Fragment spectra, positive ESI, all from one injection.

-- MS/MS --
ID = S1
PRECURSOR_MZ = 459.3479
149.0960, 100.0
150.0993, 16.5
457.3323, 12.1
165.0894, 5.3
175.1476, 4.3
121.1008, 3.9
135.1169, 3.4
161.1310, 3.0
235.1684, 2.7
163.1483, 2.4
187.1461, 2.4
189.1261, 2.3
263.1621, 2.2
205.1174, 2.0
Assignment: Tentative composition C29H47O4+. tR 585 s.

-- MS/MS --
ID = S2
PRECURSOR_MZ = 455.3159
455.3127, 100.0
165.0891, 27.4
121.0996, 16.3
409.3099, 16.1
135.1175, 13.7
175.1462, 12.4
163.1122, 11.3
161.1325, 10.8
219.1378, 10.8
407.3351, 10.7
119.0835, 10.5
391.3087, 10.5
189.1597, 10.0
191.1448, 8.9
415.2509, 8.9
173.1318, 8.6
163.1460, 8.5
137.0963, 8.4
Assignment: Likely formula C27H44O4 ([M+Na]+, ion C27H44NaO4+). This ion alone may not settle the call. tR 600 s.

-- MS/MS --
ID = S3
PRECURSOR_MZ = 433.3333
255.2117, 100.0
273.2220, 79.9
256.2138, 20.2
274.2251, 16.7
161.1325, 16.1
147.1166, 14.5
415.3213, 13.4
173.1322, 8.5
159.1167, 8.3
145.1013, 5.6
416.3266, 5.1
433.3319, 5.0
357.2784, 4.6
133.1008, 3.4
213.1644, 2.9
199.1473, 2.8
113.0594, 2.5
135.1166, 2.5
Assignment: [M+H]+ of C27H44O4; a weak lead is Barbourgenin, CC1C2C(CC3C4CCC5CC(O)CCC5(C)C4CCC32C)OC12CCC(CO)CO2 or something close to it. tR 602 s.

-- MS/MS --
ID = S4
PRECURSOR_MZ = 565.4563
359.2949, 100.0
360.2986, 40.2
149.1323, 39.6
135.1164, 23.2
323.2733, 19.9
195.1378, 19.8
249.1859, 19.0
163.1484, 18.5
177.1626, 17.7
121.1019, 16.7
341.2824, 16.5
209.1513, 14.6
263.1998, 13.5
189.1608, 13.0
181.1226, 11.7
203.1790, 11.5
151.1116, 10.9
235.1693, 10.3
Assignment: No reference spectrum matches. No formula scored well. Fragments with one fitting formula: 163.1484 C12H19+, 149.1323 C11H17+, 121.1019 C9H13+. tR 602 s.

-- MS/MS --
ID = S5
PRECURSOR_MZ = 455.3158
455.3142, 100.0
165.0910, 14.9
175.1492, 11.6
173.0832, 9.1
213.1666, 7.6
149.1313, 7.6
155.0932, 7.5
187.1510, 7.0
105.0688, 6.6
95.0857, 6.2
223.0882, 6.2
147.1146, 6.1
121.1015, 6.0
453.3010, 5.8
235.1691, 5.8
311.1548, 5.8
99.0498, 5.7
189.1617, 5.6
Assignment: The ion is C27H44NaO4+. This ion alone may not settle the call. tR 595 s.

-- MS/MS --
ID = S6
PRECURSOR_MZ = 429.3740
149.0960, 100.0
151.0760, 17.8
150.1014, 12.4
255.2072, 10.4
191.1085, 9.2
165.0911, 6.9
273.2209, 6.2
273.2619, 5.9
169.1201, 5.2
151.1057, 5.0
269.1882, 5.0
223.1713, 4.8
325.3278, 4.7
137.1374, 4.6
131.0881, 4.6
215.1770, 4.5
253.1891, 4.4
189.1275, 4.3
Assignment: Tentative composition C29H49O2+. tR 610 s.

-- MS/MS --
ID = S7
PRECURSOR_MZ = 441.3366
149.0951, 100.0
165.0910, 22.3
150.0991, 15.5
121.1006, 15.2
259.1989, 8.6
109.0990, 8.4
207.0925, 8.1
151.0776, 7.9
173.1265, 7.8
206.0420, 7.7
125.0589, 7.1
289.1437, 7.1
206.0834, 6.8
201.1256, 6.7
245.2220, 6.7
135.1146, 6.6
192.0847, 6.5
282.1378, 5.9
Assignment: Likely formula C29H44O3 ([M+H]+, ion C29H45O3+). tR 582 s.
Candidates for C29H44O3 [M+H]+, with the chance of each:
- Vatiquinone, CC(C)=CCCC(C)=CCCC(C)=CCCC(C)(O)CCC1=C(C)C(=O)C(C)=C(C)C1=O 0.46
- none of these 0.54

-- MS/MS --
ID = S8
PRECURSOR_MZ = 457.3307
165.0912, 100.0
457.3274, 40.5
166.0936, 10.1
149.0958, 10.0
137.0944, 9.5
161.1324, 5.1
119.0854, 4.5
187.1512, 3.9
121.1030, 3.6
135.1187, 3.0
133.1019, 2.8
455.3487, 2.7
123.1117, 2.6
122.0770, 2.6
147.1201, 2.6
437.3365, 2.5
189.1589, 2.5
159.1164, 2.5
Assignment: Tentative composition C29H45O4+. tR 627 s.

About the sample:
Organisms in the study include: Homo sapiens, Rattus norvegicus
MS platform: maXis
Preparation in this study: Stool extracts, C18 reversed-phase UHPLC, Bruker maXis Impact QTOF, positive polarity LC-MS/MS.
Material: stool
Method: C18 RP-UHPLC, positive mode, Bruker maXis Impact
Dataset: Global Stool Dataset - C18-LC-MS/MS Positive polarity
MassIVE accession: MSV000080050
